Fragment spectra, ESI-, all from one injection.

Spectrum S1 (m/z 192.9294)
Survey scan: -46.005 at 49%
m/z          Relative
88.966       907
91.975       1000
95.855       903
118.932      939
Reads as inorganic or metal-containing ion. Observed at 1161 s. CE 53.

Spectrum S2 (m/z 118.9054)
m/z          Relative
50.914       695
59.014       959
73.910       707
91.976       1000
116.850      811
Reads as inorganic or metal-containing ion. Observed at 1171 s. CE 53.

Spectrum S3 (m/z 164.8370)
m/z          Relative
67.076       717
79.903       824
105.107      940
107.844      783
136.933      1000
Reads as inorganic or metal-containing ion. The spectrum may be mixed. Observed at 1210 s. CE 53.

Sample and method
Organism: Rattus norvegicus
Acquired on: Thermo Q Exactive Orbitrap
Sample metadata: material: serum; treatment: vehicle (saline); time: 3 weeks treatment; health: control (group housed); group: Control
Project: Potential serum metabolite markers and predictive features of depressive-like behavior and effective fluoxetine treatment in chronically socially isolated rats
